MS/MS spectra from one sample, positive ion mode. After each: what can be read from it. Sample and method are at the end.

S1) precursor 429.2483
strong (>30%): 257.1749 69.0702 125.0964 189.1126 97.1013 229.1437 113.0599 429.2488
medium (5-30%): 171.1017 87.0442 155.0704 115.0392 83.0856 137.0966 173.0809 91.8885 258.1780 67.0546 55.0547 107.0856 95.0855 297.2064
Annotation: C22H37O8+; most likely C22H36O8 as [M+H]+. No structure assigned. RT = 266 s.
Peak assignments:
429.2488 C22H37O8+ precursor
297.2064 C17H29O4+
257.1749 C14H25O4+
229.1437 C12H21O4+
189.1126 C9H17O4+
173.0809 C8H13O4+
171.1017 C9H15O3+
155.0704 C8H11O3+
137.0966 C9H13O+
125.0964 C8H13O+
115.0392 C5H7O3+
113.0599 C6H9O2+
107.0856 C8H11+
97.1013 C7H13+
95.0855 C7H11+
87.0442 C4H7O2+
83.0856 C6H11+
69.0702 C5H9+
67.0546 C5H7+
55.0547 C4H7+

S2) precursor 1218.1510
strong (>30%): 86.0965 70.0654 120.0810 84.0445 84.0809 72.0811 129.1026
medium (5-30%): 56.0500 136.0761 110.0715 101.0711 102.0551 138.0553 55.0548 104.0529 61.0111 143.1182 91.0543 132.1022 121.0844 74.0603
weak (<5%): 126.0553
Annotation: Low-mass fragments fit 143.1182 C7H15N2O+, 138.0553 C7H8NO2+, 136.0761 C8H10NO+, 132.1022 C6H14NO2+, 129.1026 C6H13N2O+, 120.0810 C8H10N+, 110.0715 C5H8N3+, 102.0551 C4H8NO2+, 101.0711 C4H9N2O+, 91.0543 C7H7+, 86.0965 C5H12N+, 84.0809 C5H10N+, 84.0445 C4H6NO+, 74.0603 C3H8NO+, 72.0811 C4H10N+, 70.0654 C4H8N+, 56.0500 C3H6N+. RT = 267 s

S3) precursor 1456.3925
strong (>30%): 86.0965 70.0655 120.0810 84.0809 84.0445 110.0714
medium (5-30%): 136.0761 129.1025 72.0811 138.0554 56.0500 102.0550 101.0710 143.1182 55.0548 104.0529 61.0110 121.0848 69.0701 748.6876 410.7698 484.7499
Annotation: Low-mass fragments fit 143.1182 C7H15N2O+, 138.0554 C7H8NO2+, 136.0761 C8H10NO+, 129.1025 C6H13N2O+, 120.0810 C8H10N+, 110.0714 C5H8N3+, 102.0550 C4H8NO2+, 101.0710 C4H9N2O+, 86.0965 C5H12N+, 84.0809 C5H10N+, 84.0445 C4H6NO+, 72.0811 C4H10N+, 70.0655 C4H8N+, 69.0701 C5H9+, 56.0500 C3H6N+, 55.0548 C4H7+. RT = 278 s

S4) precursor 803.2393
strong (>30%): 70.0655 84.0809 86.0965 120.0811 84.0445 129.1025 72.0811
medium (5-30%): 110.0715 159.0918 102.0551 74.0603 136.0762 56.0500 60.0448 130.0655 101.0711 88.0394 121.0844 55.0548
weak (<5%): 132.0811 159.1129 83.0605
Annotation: Low-mass fragments fit 159.0918 C10H11N2+, 136.0762 C8H10NO+, 130.0655 C9H8N+, 129.1025 C6H13N2O+, 120.0811 C8H10N+, 110.0715 C5H8N3+, 102.0551 C4H8NO2+, 101.0711 C4H9N2O+, 88.0394 C3H6NO2+, 86.0965 C5H12N+, 84.0809 C5H10N+, 84.0445 C4H6NO+, 74.0603 C3H8NO+, 72.0811 C4H10N+, 70.0655 C4H8N+, 60.0448 C2H6NO+, 56.0500 C3H6N+, 55.0548 C4H7+. RT = 279 s

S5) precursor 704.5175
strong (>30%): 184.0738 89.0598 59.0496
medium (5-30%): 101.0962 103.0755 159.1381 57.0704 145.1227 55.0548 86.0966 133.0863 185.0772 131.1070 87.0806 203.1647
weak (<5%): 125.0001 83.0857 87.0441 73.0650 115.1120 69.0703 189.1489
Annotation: Low-mass fragments fit 159.1381 C9H19O2+, 145.1227 C8H17O2+, 133.0863 C6H13O3+, 131.1070 C7H15O2+, 103.0755 C5H11O2+, 101.0962 C6H13O+, 89.0598 C4H9O2+, 87.0806 C5H11O+, 86.0966 C5H12N+, 59.0496 C3H7O+, 57.0704 C4H9+, 55.0548 C4H7+. RT = 283 s

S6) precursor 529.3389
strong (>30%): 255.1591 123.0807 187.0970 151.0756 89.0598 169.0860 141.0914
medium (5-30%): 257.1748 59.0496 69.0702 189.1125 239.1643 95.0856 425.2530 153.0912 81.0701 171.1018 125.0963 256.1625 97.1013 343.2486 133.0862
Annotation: Ion formula probably C28H49O9+. This scan alone may not settle the call. RT = 287 s.
Peak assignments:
425.2530 C23H37O7+
343.2486 C19H35O5+
257.1748 C14H25O4+
255.1591 C14H23O4+
239.1643 C14H23O3+
189.1125 C9H17O4+
187.0970 C9H15O4+
171.1018 C9H15O3+
169.0860 C9H13O3+
153.0912 C9H13O2+
151.0756 C9H11O2+
141.0914 C8H13O2+
133.0862 C6H13O3+
125.0963 C8H13O+
123.0807 C8H11O+
97.1013 C7H13+
95.0856 C7H11+
89.0598 C4H9O2+
81.0701 C6H9+
69.0702 C5H9+
59.0496 C3H7O+

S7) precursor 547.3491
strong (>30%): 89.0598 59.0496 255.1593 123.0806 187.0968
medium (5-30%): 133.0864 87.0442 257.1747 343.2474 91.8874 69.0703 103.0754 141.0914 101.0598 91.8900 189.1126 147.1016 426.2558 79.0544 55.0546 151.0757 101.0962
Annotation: Tentative formulas, best first: C28H51O10+, score 0.38. Low-mass fragments fit 151.0757 C9H11O2+, 147.1016 C7H15O3+, 141.0914 C8H13O2+, 133.0864 C6H13O3+, 123.0806 C8H11O+, 103.0754 C5H11O2+, 101.0962 C6H13O+, 101.0598 C5H9O2+, 89.0598 C4H9O2+, 87.0442 C4H7O2+, 79.0544 C6H7+, 69.0703 C5H9+, 59.0496 C3H7O+, 55.0546 C4H7+. RT = 289 s

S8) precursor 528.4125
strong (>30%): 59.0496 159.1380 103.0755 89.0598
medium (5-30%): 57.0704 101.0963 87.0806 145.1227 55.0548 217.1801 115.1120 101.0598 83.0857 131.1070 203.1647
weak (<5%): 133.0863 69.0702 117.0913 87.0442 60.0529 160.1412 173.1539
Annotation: C26H58NO9+; most likely C26H54O9 as [M+NH4]+. No structure assigned. Class: Organooxygen compounds. RT = 292 s.
Peak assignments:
217.1801 C12H25O3+
203.1647 C11H23O3+
159.1380 C9H19O2+
145.1227 C8H17O2+
133.0863 C6H13O3+
131.1070 C7H15O2+
115.1120 C7H15O+
103.0755 C5H11O2+
101.0963 C6H13O+
101.0598 C5H9O2+
89.0598 C4H9O2+
87.0806 C5H11O+
83.0857 C6H11+
69.0702 C5H9+
59.0496 C3H7O+
57.0704 C4H9+
55.0548 C4H7+

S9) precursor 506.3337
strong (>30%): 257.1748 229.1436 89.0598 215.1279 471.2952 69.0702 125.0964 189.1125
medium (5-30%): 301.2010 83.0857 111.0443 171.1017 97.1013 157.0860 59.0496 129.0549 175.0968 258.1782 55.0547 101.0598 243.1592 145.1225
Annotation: Ion formula probably C25H48NO9+. RT = 295 s.
Peak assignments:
471.2952 C25H43O8+ (H2O + NH3 lost)
301.2010 C16H29O5+
257.1748 C14H25O4+
243.1592 C13H23O4+
229.1436 C12H21O4+
215.1279 C11H19O4+
189.1125 C9H17O4+
175.0968 C8H15O4+
171.1017 C9H15O3+
157.0860 C8H13O3+
145.1225 C8H17O2+
129.0549 C6H9O3+
125.0964 C8H13O+
111.0443 C6H7O2+
101.0598 C5H9O2+
97.1013 C7H13+
89.0598 C4H9O2+
83.0857 C6H11+
69.0702 C5H9+
59.0496 C3H7O+
55.0547 C4H7+

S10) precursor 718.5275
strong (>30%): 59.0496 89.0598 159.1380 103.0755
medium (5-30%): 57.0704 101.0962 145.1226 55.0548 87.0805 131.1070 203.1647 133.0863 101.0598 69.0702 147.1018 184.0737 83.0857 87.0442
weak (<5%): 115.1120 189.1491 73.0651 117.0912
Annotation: Tentative formulas, best first: C42H72NO8+, score 0.20. Low-mass fragments fit 159.1380 C9H19O2+, 147.1018 C7H15O3+, 145.1226 C8H17O2+, 133.0863 C6H13O3+, 131.1070 C7H15O2+, 103.0755 C5H11O2+, 101.0962 C6H13O+, 101.0598 C5H9O2+, 89.0598 C4H9O2+, 87.0805 C5H11O+, 87.0442 C4H7O2+, 83.0857 C6H11+, 69.0702 C5H9+, 59.0496 C3H7O+, 57.0704 C4H9+, 55.0548 C4H7+. RT = 298 s

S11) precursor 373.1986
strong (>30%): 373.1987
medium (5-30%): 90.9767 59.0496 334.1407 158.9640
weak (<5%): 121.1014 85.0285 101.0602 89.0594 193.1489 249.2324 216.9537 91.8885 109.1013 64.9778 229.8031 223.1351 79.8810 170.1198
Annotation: Ion formula probably C20H30NaO5+. Another ion of the same compound would help confirm this. RT = 299 s

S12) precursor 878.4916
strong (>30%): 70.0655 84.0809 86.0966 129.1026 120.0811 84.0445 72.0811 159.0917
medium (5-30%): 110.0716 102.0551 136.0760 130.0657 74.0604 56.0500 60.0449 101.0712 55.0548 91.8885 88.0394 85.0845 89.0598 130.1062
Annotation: Low-mass fragments fit 159.0917 C10H11N2+, 136.0760 C8H10NO+, 130.0657 C9H8N+, 129.1026 C6H13N2O+, 120.0811 C8H10N+, 110.0716 C5H8N3+, 102.0551 C4H8NO2+, 101.0712 C4H9N2O+, 89.0598 C4H9O2+, 88.0394 C3H6NO2+, 86.0966 C5H12N+, 84.0809 C5H10N+, 84.0445 C4H6NO+, 74.0604 C3H8NO+, 72.0811 C4H10N+, 70.0655 C4H8N+, 60.0449 C2H6NO+, 56.0500 C3H6N+, 55.0548 C4H7+. RT = 310 s

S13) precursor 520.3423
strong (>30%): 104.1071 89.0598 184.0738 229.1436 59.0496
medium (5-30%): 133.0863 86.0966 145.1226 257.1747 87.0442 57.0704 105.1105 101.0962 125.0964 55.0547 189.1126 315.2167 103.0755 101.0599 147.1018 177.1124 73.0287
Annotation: Low-mass fragments fit 147.1018 C7H15O3+, 145.1226 C8H17O2+, 133.0863 C6H13O3+, 125.0964 C8H13O+, 104.1071 C5H14NO+, 103.0755 C5H11O2+, 101.0962 C6H13O+, 101.0599 C5H9O2+, 89.0598 C4H9O2+, 87.0442 C4H7O2+, 86.0966 C5H12N+, 73.0287 C3H5O2+, 59.0496 C3H7O+, 57.0704 C4H9+, 55.0547 C4H7+. RT = 310 s

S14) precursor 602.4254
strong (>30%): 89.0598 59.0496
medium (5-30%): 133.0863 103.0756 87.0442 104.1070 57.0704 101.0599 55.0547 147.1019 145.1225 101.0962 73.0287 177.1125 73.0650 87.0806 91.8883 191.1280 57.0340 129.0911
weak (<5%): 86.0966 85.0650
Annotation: Tentative formulas, best first: C32H60NO9+, score 0.25. Low-mass fragments fit 147.1019 C7H15O3+, 145.1225 C8H17O2+, 133.0863 C6H13O3+, 129.0911 C7H13O2+, 104.1070 C5H14NO+, 103.0756 C5H11O2+, 101.0962 C6H13O+, 101.0599 C5H9O2+, 89.0598 C4H9O2+, 87.0806 C5H11O+, 87.0442 C4H7O2+, 73.0650 C4H9O+, 73.0287 C3H5O2+, 59.0496 C3H7O+, 57.0704 C4H9+, 57.0340 C3H5O+, 55.0547 C4H7+. RT = 313 s

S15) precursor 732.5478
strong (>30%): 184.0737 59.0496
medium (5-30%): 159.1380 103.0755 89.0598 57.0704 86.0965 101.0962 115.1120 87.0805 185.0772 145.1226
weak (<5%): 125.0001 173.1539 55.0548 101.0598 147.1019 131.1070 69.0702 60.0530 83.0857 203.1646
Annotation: Low-mass fragments fit 159.1380 C9H19O2+, 145.1226 C8H17O2+, 115.1120 C7H15O+, 103.0755 C5H11O2+, 101.0962 C6H13O+, 89.0598 C4H9O2+, 87.0805 C5H11O+, 86.0965 C5H12N+, 59.0496 C3H7O+, 57.0704 C4H9+. RT = 315 s

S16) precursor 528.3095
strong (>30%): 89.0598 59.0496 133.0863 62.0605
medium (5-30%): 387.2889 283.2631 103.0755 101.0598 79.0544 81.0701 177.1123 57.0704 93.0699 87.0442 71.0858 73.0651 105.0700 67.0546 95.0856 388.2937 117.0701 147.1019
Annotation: Likely the lipid LPE 22:5 (C27H46NO7P, [M+H]+). RT = 317 s.
Peak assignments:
387.2889 C25H39O3+
283.2631 C18H35O2+
147.1019 C7H15O3+
117.0701 C9H9+
105.0700 C8H9+
103.0755 C5H11O2+
101.0598 C5H9O2+
95.0856 C7H11+
93.0699 C7H9+
87.0442 C4H7O2+
81.0701 C6H9+
79.0544 C6H7+
73.0651 C4H9O+
71.0858 C5H11+
67.0546 C5H7+
62.0605 C2H8NO+
59.0496 C3H7O+
57.0704 C4H9+

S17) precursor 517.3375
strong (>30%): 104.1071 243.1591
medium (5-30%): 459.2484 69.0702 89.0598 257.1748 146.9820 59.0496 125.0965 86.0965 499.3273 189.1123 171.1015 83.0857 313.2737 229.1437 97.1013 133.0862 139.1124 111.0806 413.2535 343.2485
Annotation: Tentative formulas, best first: C28H45N4O5+, score 0.15. Losses from the precursor: H2O to 499.3273. Low-mass fragments fit 171.1015 C9H15O3+, 139.1124 C9H15O+, 133.0862 C6H13O3+, 125.0965 C8H13O+, 111.0806 C7H11O+, 104.1071 C5H14NO+, 97.1013 C7H13+, 89.0598 C4H9O2+, 86.0965 C5H12N+, 83.0857 C6H11+, 69.0702 C5H9+, 59.0496 C3H7O+. RT = 318 s

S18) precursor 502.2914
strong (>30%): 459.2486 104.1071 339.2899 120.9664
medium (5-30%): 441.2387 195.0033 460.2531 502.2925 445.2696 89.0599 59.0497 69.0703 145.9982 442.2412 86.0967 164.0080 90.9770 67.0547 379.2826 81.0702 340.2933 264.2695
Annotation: C23H46NNaO7P+; most likely C23H46NO7P as [M+Na]+. No structure assigned. This scan alone may not settle the call. RT = 320 s.
Peak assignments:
502.2925 C23H46NNaO7P+ precursor
459.2486 C21H41NaO7P+ (C2H5N lost)
445.2696 C21H43NaO6P+ (C2H3NO lost)
441.2387 C21H39NaO6P+ (C2H7NO lost)
379.2826 C21H40NaO4+
339.2899 C21H39O3+
264.2695 C18H34N+
195.0033 C3H9NaO6P+
164.0080 C2H8NNaO4P+
145.9982 C2H6NNaO3P+
104.1071 C5H14NO+
89.0599 C4H9O2+
86.0967 C5H12N+
81.0702 C6H9+
69.0703 C5H9+
67.0547 C5H7+
59.0497 C3H7O+

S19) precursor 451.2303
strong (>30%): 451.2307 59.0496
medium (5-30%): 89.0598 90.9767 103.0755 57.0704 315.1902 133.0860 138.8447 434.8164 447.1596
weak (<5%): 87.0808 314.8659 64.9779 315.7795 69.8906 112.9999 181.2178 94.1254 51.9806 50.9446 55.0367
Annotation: C22H36NaO8+; most likely C22H36O8 as [M+Na]+. No structure assigned. Another ion of the same compound would help confirm this. RT = 324 s.
Peak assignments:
451.2307 C22H36NaO8+ precursor
133.0860 C6H13O3+
103.0755 C5H11O2+
89.0598 C4H9O2+
87.0808 C5H11O+
59.0496 C3H7O+
57.0704 C4H9+

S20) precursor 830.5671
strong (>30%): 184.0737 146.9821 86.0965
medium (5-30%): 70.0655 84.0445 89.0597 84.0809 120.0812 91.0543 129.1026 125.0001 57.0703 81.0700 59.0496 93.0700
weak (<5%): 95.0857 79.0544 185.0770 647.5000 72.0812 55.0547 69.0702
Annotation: Ion formula probably C46H82NNaO8P+. RT = 331 s.
Peak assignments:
146.9821 C2H5NaO4P+
120.0812 C8H10N+
95.0857 C7H11+
93.0700 C7H9+
91.0543 C7H7+
86.0965 C5H12N+
84.0809 C5H10N+
84.0445 C4H6NO+
81.0700 C6H9+
79.0544 C6H7+
72.0812 C4H10N+
70.0655 C4H8N+
69.0702 C5H9+
59.0496 C3H7O+
57.0703 C4H9+
55.0547 C4H7+

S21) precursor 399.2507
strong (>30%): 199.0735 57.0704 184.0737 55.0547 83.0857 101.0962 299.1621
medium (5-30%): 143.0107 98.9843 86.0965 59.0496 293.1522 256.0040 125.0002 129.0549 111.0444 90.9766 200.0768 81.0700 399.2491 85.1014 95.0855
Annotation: Low-mass fragments fit 129.0549 C6H9O3+, 111.0444 C6H7O2+, 101.0962 C6H13O+, 95.0855 C7H11+, 86.0965 C5H12N+, 85.1014 C6H13+, 83.0857 C6H11+, 81.0700 C6H9+, 59.0496 C3H7O+, 57.0704 C4H9+, 55.0547 C4H7+. RT = 333 s

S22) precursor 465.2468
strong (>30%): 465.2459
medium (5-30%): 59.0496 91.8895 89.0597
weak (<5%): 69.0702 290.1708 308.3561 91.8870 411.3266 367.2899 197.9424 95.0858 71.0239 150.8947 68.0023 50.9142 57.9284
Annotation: Ion formula C23H38NaO8+; adduct and structure open. Another ion of the same compound would help confirm this. RT = 338 s

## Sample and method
Organism: Homo sapiens
Acquired on: Q Exactive
Study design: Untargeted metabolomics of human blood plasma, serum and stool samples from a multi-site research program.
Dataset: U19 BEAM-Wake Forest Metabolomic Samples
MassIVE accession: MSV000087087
